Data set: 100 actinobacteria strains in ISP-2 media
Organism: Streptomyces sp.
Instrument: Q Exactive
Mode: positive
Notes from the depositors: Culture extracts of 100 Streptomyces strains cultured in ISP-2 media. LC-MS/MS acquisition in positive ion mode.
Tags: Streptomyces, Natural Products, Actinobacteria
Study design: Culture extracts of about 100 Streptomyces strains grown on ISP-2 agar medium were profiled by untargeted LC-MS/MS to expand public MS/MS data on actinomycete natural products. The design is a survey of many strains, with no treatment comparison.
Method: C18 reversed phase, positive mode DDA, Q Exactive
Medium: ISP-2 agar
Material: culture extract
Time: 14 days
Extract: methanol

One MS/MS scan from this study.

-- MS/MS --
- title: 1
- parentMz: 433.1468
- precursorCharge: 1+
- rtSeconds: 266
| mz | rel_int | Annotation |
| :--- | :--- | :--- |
| 105.0702 | 1 |  |
| 107.0855 | 2 | C8H11+ |
| 109.0647 | 1 | C7H9O+ |
| 109.1012 | 9 | C8H13+ |
| 111.0805 | 1 |  |
| 119.0854 | 1 |  |
| 121.1010 | 1 |  |
| 123.0803 | 2 |  |
| 123.1167 | 2 | C9H15+ |
| 127.1117 | 8 | C8H15O+ |
| 128.1150 | 1 |  |
| 133.1009 | 1 |  |
| 137.0960 | 1 | C9H13O+ |
| 149.1324 | 6 | C11H17+ |
| 155.1066 | 3 | C9H15O2+ |
| 167.1064 | 1 |  |
| 167.1430 | 20 | C11H19O+ |
| 168.1464 | 3 |  |
| 173.1323 | 1 |  |
| 185.1535 | 28 | C11H21O2+ |
| 186.1568 | 5 |  |
| 199.1481 | 1 | C15H19+ |
| 315.2310 | 1 |  |
| 319.1144 | 2 | C15H20NaO6+ loss of C5H6O3 |
| 333.2419 | 1 |  |
| 334.2455 | 1 |  |
| 351.2526 | 1 |  |
| 393.1395 | 2 |  |
| 415.1353 | 2 | C20H24NaO8+ loss of H2O |
| 433.1467 | 100 | C20H26NaO9+ (precursor) |
Assignment: Ion formula probably C20H26NaO9+. Confidence 0.59.
